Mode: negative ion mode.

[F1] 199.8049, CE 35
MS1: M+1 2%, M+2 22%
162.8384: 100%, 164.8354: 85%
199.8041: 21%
Reads as inorganic or metal-containing ion. RT = 67 s

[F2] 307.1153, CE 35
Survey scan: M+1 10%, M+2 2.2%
187.0717: 100% <C7H11N2O4->, 82.0294: 64% <C4H4NO->
180.0870: 46% <C6H14NO5->, 59.0134: 32% <C2H3O2->
145.0612: 31% <C5H9N2O3->, 84.0449: 29% <C4H6NO->
143.0819: 27% <C6H11N2O2->, 71.0134: 20% <C3H3O2->
130.0504: 16% <C5H8NO3->, 170.0451: 16% <C7H8NO4->
113.0714: 14% <C5H9N2O->, 101.0240: 13% <C4H5O3->
112.0401: 11% <C5H6NO2->, 127.8696: 11%
C11H19N2O8-; most likely C11H20N2O8 as [M-H]-. No structure assigned. RT = 67 s.
Structure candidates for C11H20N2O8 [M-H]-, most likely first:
  NC(CCC(=O)NC(C=O)C(O)C(O)C(O)CO)C(=O)O 11%
  NC(=O)CCC(NC1OC(CO)C(O)C(O)C1O)C(=O)O 9%
  NC(=O)CCC(NC(C=O)C(O)C(O)C(O)CO)C(=O)O (in silico) 3%
  not listed 77%

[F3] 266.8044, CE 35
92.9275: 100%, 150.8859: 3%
Reads as salt cluster ion (Cl5Na4-). RT = 67 s

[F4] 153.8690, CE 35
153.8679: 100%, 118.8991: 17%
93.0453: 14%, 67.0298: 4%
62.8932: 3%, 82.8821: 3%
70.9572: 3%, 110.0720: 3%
Reads as inorganic or metal-containing ion. A better scan would help confirm this. RT = 67 s

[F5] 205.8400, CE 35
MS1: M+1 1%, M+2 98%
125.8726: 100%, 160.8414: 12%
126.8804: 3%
Reads as inorganic or metal-containing ion. RT = 68 s

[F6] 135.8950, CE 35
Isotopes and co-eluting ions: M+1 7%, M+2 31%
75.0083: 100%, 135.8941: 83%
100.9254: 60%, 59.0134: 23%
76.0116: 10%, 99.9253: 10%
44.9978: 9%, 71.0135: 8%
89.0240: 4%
Reads as inorganic or metal-containing ion. A better scan would help confirm this. RT = 68 s

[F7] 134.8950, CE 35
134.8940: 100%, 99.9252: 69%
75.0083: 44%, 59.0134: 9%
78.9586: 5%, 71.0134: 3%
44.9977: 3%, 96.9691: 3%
Reads as inorganic or metal-containing ion. A better scan would help confirm this. RT = 68 s

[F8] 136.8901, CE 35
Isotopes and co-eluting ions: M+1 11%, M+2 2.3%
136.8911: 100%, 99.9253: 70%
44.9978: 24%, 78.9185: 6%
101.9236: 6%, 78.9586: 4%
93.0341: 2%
Reads as inorganic or metal-containing ion. RT = 68 s

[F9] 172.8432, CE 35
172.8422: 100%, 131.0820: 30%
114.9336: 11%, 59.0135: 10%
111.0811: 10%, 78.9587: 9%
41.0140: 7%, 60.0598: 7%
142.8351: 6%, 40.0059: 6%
Reads as inorganic or metal-containing ion. A better scan would help confirm this. RT = 69 s

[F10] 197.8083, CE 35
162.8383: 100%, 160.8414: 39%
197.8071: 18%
Reads as inorganic or metal-containing ion. A better scan would help confirm this. RT = 69 s

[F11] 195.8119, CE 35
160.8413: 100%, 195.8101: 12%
Reads as inorganic or metal-containing ion. RT = 69 s

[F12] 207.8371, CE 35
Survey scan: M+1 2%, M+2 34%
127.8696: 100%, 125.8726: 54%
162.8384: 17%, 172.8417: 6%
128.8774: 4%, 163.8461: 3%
Reads as inorganic or metal-containing ion. RT = 70 s

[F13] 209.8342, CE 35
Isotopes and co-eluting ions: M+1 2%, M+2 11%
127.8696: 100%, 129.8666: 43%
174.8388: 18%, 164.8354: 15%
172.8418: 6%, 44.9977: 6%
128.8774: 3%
Reads as inorganic or metal-containing ion. RT = 70 s

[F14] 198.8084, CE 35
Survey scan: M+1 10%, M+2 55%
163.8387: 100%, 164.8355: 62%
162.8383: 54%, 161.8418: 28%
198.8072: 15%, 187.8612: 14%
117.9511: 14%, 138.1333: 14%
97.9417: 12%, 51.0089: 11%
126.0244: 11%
Reads as inorganic or metal-containing ion. RT = 70 s

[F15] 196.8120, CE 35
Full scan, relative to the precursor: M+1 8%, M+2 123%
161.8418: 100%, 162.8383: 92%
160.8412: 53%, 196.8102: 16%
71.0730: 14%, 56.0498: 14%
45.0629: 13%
Reads as inorganic or metal-containing ion. RT = 70 s

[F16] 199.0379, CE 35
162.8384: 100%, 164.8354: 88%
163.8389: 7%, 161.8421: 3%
Reads as inorganic or metal-containing ion. The spectrum may be mixed. RT = 71 s

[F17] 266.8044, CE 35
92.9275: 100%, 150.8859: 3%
Reads as salt cluster ion (Cl5Na4-). RT = 71 s

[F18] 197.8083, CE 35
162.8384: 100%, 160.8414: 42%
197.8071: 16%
Reads as inorganic or metal-containing ion. A better scan would help confirm this. RT = 72 s

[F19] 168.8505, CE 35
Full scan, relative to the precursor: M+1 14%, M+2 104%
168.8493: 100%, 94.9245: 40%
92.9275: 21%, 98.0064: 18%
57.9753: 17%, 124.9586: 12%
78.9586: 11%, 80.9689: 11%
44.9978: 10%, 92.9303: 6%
Reads as inorganic or metal-containing ion. RT = 73 s

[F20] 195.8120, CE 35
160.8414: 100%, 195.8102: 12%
Reads as inorganic or metal-containing ion. RT = 73 s

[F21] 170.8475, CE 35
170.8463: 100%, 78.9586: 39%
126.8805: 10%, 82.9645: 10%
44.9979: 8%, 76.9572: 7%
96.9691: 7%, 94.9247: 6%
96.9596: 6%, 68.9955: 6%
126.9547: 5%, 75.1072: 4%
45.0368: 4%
Reads as inorganic or metal-containing ion. RT = 75 s

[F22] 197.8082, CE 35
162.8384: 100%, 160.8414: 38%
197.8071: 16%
Reads as inorganic or metal-containing ion. A better scan would help confirm this. RT = 76 s

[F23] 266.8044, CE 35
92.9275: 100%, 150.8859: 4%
Reads as salt cluster ion (Cl5Na4-). RT = 76 s

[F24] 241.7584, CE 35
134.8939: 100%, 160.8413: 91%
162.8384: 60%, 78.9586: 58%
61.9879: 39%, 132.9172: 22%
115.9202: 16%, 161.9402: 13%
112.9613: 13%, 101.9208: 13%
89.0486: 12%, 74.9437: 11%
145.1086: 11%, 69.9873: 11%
Reads as inorganic or metal-containing ion. RT = 76 s

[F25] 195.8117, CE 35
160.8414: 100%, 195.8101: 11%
Reads as inorganic or metal-containing ion. RT = 76 s

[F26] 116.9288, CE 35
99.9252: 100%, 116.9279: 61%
Reads as inorganic or metal-containing ion. A better scan would help confirm this. RT = 77 s

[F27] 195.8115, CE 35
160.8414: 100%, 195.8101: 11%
Reads as inorganic or metal-containing ion. RT = 79 s

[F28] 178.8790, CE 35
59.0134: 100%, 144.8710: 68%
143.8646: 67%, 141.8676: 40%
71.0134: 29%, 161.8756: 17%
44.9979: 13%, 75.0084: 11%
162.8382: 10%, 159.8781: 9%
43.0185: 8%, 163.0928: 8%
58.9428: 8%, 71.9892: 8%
Reads as inorganic or metal-containing ion. The spectrum may be mixed. RT = 81 s

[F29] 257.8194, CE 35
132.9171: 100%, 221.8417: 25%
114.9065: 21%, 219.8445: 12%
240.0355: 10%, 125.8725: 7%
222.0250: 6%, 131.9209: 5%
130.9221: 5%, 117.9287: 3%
Reads as inorganic or metal-containing ion. RT = 81 s

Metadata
Source: Homo sapiens
Acquired on: Thermo Orbitrap Fusion Lumos Tribrid
Method: reversed-phase negative
Treatment: CD19 CAR T cell therapy
Time: day 28 after CAR T infusion
Clinical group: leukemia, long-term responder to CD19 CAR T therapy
Material: bone marrow serum
Sample metadata: outcome: Long-term responders
Data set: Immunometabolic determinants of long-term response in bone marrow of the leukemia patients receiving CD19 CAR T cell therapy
